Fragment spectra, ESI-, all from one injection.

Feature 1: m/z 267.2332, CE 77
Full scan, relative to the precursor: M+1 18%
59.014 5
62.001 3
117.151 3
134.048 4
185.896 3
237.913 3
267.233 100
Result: Ion formula probably C17H31O2-. RT = 136 s

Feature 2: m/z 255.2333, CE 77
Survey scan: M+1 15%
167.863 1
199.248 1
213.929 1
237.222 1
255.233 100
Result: The ion is C16H31O2-. Possibly formed in the source. RT = 130 s

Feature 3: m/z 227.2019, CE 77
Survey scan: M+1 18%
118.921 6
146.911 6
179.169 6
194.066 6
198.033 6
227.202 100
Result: Ion formula probably C14H27O2-. Possibly formed in the source. RT = 134 s

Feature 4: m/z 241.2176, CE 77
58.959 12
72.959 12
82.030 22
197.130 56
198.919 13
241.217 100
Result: The ion is C15H29O2-. The spectrum may be mixed. RT = 131 s

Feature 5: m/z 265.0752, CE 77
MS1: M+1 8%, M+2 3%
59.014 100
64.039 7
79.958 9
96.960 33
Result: C10H17O6S-; most likely C10H18O6S as [M-H]-. No structure assigned. A better scan would help confirm this. Estimated probability 0.74. RT = 126 s.
Peaks: 96.960 = HO4S- (C10H16O2 lost) | 59.014 = C2H3O2-

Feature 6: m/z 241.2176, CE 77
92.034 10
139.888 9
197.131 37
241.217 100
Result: The ion is C15H29O2-. The spectrum may be mixed. RT = 125 s

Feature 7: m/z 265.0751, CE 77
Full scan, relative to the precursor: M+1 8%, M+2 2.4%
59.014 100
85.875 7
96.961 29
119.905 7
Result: Ion formula probably C10H17O6S-. Estimated probability 0.89. RT = 136 s.
Peaks: 96.961 = HO4S- (C10H16O2 lost) | 59.014 = C2H3O2-

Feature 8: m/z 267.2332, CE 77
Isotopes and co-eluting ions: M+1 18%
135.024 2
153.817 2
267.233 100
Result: Ion formula probably C17H31O2-. A better scan would help confirm this. RT = 129 s

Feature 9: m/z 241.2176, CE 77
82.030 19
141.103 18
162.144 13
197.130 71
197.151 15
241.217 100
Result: Ion formula probably C15H29O2-. Some main peaks are unassigned, so the spectrum may be mixed. The spectrum may be mixed. RT = 136 s

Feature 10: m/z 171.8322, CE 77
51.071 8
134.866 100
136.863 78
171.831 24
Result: Likely inorganic or metal-containing ion. A better scan would help confirm this. Estimated probability 0.78. RT = 124 s

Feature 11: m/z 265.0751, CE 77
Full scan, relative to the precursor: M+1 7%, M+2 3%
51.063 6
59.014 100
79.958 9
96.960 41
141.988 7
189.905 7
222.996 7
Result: C10H17O6S-; most likely C10H18O6S as [M-H]-. No structure assigned. A better scan would help confirm this. Estimated probability 0.74. RT = 129 s.
Peaks: 96.960 = HO4S- (C10H16O2 lost) | 59.014 = C2H3O2-

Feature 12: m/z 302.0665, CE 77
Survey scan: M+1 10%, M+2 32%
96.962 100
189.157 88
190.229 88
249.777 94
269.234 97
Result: Ion formula probably C10H13ClN5O4-. Some main peaks are unassigned, so the spectrum may be mixed. RT = 129 s

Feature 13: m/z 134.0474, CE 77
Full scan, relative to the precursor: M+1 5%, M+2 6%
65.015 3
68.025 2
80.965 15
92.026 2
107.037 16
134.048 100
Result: [M-H]- of C5H5N5; best candidate, uncertain: Adenine, Nc1nc[nH]c2ncnc1-2. Estimated probability 0.61. RT = 126 s.
Peaks: 134.048 = precursor | 107.037 = C4H3N4- (HCN lost) | 92.026 = C4H2N3- (CH2N2 lost) | 65.015 = C3HN2- (C2H3N3 lost)
Candidates for C5H5N5 [M-H]-, with the chance of each: Adenine, Nc1nc[nH]c2ncnc1-2: 61% | 1H-Pyrazolo[3,4-d]pyrimidin-4-amine, Nc1ncnc2[nH]ncc12: 6% | something else: 33%

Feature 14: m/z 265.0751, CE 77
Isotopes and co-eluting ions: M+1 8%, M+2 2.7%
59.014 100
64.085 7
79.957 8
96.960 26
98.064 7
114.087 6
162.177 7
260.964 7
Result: The ion is C10H17O6S-. A better scan would help confirm this. Estimated probability 0.91. RT = 133 s.
Peaks: 96.960 = HO4S- (C10H16O2 lost) | 59.014 = C2H3O2-

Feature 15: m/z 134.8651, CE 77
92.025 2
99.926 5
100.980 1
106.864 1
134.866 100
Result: Likely inorganic or metal-containing ion. Estimated probability 0.65. The spectrum may be mixed. RT = 128 s

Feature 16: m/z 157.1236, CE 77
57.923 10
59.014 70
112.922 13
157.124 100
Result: C9H17O2-; most likely C9H18O2 as [M-H]-. No structure assigned. Estimated probability 0.87. The spectrum may be mixed. RT = 126 s.
Peaks: 157.124 = precursor | 59.014 = C2H3O2- (C7H14 lost)
Candidates for C9H18O2 [M-H]-, with the chance of each: Heptyl acetate, CCCCCCCOC(C)=O: 28% | something else: 72%

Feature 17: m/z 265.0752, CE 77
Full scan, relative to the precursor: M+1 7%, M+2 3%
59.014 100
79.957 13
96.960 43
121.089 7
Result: The ion is C10H17O6S-. A better scan would help confirm this. Estimated probability 0.91. RT = 123 s.
Peaks: 96.960 = HO4S- (C10H16O2 lost) | 59.014 = C2H3O2-

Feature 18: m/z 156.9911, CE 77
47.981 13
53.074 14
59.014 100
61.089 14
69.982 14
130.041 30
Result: Precursor loses H3PO4 to 59.014. The spectrum may be mixed. RT = 132 s

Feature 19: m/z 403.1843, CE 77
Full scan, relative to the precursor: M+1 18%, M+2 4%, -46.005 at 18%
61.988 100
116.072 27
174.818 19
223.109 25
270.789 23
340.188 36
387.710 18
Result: Candidate ion formulas, none certain: C16H27N4O8- 0.32. RT = 125 s

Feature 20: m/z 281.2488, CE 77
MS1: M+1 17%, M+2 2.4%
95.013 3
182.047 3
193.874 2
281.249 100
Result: The ion is C18H33O2-. Possibly formed in the source. RT = 131 s

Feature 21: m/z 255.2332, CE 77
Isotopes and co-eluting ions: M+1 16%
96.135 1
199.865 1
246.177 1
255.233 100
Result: The ion is C16H31O2-. Possibly formed in the source. RT = 133 s

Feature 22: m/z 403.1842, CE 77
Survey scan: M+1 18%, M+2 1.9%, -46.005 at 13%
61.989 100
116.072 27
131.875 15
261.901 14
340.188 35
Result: Candidate ion formulas, none certain: C16H27N4O8- 0.46. RT = 137 s

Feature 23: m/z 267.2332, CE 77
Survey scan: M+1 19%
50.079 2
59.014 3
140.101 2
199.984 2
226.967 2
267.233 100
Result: Ion formula probably C17H31O2-. RT = 133 s

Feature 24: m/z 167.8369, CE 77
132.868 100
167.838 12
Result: Likely inorganic or metal-containing ion. Estimated probability 0.65. RT = 133 s

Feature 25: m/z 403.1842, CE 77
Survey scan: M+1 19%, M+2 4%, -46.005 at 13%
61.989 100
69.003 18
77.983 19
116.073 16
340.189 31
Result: Candidate ion formulas, none certain: C16H27N4O8- 0.17. RT = 129 s

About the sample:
Source: Escherichia coli
Mass spectrometer: Thermo Orbitrap Exploris 240
This injection: time: 4 h; strain: clinical isolate; material: bacterial cell pellet; dose: 4x MIC
Study: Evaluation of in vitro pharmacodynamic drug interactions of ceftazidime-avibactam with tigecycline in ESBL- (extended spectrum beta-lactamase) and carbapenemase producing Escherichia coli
